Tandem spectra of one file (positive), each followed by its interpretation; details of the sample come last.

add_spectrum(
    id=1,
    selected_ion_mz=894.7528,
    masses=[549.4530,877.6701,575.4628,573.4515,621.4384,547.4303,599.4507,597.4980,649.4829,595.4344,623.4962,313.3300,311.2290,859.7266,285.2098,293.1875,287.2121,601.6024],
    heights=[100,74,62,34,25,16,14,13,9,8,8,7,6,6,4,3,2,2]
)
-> C57H100NO6+; most likely C57H96O6 as [M+NH4]+. No structure assigned. tR 26.7 min.

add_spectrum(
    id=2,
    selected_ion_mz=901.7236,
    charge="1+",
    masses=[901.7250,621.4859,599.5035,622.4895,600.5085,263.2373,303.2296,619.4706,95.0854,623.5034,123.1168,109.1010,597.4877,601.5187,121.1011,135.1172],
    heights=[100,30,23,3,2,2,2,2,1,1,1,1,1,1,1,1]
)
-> Ion formula probably C57H98NaO6+. tR 26.7 min.
Assigned peaks: 901.7250 C57H98NaO6+ (precursor); 599.5035 C39H67O4+; 303.2296 C18H32NaO2+; 263.2373 C18H31O+; 95.0854 C7H11+

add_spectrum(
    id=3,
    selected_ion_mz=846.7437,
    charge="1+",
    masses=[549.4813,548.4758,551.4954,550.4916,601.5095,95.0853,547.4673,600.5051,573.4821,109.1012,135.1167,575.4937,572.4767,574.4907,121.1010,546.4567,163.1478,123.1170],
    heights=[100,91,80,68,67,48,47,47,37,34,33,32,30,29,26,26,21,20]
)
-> Composition C53H98NO6+; not identified further. What was isolated is the M+2 isotope of that ion. tR 26.8 min.

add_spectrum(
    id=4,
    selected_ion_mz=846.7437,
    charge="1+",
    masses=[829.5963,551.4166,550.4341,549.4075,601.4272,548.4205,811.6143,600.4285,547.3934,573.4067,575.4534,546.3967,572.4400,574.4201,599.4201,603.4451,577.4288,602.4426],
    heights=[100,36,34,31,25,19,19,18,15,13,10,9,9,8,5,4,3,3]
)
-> Ion formula probably C53H98NO6+. What was isolated is the M+2 isotope of that ion. tR 26.8 min.

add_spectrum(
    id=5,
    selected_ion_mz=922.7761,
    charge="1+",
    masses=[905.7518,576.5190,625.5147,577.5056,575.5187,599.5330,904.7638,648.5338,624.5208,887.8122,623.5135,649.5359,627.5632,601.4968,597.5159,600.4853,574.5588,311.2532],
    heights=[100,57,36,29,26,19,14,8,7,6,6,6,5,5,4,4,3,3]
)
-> Ion formula probably C59H102NO6+. What was isolated is the M+2 isotope of that ion. tR 26.8 min.

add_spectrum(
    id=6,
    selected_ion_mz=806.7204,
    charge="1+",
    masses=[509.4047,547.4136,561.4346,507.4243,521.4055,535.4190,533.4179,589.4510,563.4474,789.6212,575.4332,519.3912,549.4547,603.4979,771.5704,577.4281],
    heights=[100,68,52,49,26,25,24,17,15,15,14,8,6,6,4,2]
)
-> Ion formula probably C50H96NO6+. This scan alone may not settle the call. Much of the strong signal is not assigned to this ion. tR 26.8 min.

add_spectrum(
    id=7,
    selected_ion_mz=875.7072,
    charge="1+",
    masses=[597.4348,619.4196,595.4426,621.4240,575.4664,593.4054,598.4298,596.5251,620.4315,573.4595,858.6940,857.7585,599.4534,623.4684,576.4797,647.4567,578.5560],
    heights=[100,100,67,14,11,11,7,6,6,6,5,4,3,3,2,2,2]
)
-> Composition C55H96NaO6+; not identified further. This scan alone may not settle the call. Much of the strong signal is not assigned to this ion. tR 26.9 min.

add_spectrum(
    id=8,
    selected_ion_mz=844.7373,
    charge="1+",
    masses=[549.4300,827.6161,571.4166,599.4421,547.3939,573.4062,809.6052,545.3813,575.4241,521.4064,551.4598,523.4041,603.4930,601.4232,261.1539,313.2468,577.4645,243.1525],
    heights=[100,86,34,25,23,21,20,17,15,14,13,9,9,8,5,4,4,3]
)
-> Ion formula probably C53H98NO6+. Much of the strong signal is not assigned to this ion. tR 26.9 min.

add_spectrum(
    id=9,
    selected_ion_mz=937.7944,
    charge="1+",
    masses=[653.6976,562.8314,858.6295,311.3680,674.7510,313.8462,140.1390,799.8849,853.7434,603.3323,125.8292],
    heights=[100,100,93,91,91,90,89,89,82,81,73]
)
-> Ion formula probably C59H105N2O6+. This ion alone may not settle the call. tR 26.9 min.

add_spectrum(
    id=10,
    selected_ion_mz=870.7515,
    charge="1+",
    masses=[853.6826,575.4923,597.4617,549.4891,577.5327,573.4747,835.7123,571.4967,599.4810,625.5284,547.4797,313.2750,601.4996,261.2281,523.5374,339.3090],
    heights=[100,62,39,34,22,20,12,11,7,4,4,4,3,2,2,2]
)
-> Ion formula probably C55H100NO6+. tR 26.9 min.

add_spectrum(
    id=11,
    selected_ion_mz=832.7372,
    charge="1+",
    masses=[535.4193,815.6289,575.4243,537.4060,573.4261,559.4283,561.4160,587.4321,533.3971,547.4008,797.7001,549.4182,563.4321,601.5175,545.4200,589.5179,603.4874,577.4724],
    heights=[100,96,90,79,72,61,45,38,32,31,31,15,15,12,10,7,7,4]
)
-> Ion formula probably C52H98NO6+. Much of the strong signal is not assigned to this ion. tR 27.0 min.

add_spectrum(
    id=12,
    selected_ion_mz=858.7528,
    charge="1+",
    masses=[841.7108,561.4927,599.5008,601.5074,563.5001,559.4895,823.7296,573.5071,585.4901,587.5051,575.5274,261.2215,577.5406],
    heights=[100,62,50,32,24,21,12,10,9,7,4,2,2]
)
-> Composition C54H100NO6+; not identified further. This scan alone may not settle the call. tR 27.0 min.

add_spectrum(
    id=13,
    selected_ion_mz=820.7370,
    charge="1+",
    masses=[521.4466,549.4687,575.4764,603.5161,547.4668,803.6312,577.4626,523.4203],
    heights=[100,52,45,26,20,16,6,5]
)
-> Composition C51H98NO6+; not identified further. Much of the strong signal is not assigned to this ion. tR 27.0 min.

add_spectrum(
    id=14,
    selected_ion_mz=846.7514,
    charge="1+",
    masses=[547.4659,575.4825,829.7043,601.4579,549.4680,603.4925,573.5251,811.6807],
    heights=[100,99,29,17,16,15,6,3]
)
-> Composition C53H100NO6+; not identified further. This scan alone may not settle the call. Much of the strong signal is not assigned to this ion. tR 27.0 min.

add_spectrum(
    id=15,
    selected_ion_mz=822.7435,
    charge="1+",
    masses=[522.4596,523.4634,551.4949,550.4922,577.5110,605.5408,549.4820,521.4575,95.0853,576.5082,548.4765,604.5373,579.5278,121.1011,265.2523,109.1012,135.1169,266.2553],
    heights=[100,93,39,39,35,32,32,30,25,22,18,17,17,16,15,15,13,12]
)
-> Composition C51H98NO6+; not identified further. What was isolated is the M+2 isotope of that ion. tR 27.0 min.

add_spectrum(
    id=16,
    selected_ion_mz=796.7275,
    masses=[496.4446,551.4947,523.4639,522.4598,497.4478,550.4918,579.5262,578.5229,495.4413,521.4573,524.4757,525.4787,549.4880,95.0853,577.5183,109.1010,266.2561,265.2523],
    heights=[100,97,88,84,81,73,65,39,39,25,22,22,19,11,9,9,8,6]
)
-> Ion formula probably C49H96NO6+. What was isolated is the M+2 isotope of that ion. tR 27.1 min.

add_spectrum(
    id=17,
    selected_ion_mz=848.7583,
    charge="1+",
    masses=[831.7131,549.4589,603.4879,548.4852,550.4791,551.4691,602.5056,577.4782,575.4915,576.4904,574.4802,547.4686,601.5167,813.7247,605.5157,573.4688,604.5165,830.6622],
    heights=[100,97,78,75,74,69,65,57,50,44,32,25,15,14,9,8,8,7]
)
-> Ion formula probably C53H100NO6+. What was isolated is the M+2 isotope of that ion. tR 27.1 min.

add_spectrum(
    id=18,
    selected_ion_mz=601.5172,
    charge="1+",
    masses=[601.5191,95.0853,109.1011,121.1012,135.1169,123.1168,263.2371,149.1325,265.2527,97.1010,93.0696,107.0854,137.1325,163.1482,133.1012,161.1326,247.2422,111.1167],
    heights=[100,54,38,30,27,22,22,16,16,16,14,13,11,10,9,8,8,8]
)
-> Ion formula probably C39H69O4+. tR 27.2 min.
Assigned peaks: 601.5191 C39H69O4+ (precursor); 265.2527 C18H33O+; 263.2371 C18H31O+; 247.2422 C18H31+; 163.1482 C12H19+; 161.1326 C12H17+; 149.1325 C11H17+; 137.1325 C10H17+; 135.1169 C10H15+; 133.1012 C10H13+; 123.1168 C9H15+; 121.1012 C9H13+; 111.1167 C8H15+; 109.1011 C8H13+; 107.0854 C8H11+; 97.1010 C7H13+; 95.0853 C7H11+; 93.0696 C7H9+

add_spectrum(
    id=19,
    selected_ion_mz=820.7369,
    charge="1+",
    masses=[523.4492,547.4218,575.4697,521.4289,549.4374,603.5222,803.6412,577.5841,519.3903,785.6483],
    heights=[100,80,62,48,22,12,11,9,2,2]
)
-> Composition C51H98NO6+; not identified further. This scan alone may not settle the call. Much of the strong signal is not assigned to this ion. tR 27.2 min.

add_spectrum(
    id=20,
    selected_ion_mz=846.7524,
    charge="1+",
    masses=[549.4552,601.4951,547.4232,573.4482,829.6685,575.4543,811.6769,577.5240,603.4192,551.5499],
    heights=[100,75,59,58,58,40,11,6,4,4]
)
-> Ion formula probably C53H100NO6+. Much of the strong signal is not assigned to this ion. tR 27.2 min.

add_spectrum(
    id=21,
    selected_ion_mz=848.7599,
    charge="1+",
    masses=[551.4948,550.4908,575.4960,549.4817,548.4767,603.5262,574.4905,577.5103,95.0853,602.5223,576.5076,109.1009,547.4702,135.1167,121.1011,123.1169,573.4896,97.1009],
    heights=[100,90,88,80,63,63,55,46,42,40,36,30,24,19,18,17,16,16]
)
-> Composition C53H100NO6+; not identified further. What was isolated is the M+2 isotope of that ion. tR 27.2 min.

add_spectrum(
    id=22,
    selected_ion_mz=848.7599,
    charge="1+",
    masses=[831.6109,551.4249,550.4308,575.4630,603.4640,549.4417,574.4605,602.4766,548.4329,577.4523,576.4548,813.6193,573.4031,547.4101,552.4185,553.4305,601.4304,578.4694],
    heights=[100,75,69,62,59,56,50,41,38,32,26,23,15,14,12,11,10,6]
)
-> Ion formula probably C53H100NO6+. What was isolated is the M+2 isotope of that ion. tR 27.2 min.

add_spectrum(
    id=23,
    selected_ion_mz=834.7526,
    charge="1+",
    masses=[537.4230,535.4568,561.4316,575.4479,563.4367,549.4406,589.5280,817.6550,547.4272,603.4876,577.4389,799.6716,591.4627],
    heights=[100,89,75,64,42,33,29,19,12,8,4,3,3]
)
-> Ion formula probably C52H100NO6+. Much of the strong signal is not assigned to this ion. tR 27.3 min.

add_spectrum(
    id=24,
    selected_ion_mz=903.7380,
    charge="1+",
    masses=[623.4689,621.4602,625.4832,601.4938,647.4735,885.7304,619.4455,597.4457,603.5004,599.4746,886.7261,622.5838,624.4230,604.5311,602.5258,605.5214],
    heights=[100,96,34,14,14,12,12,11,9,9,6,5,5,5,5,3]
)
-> C57H100NaO6+; most likely C57H100O6 as [M+Na]+. No structure assigned. This scan alone may not settle the call. tR 27.3 min.
Assigned peaks: 885.7304 C57H98NaO5+ (H2O lost); 625.4832 C40H65O5+; 623.4689 C40H63O5+; 603.5004 C38H67O5+; 601.4938 C40H66NaO2+

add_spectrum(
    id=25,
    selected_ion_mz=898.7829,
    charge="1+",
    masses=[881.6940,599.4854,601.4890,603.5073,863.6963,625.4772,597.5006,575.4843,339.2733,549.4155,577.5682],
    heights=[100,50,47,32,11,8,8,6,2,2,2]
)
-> Composition C57H104NO6+; not identified further. This scan alone may not settle the call. Much of the strong signal is not assigned to this ion. tR 27.3 min.

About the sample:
Source: Homo sapiens
Mass spectrometer: LTQ Velos ETD
Study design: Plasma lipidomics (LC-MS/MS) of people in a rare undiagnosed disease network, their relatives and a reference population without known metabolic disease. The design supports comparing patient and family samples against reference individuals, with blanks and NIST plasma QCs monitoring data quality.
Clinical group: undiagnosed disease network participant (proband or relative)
Method: LC-MS/MS lipidomics positive mode
Material: blood plasma
Dataset: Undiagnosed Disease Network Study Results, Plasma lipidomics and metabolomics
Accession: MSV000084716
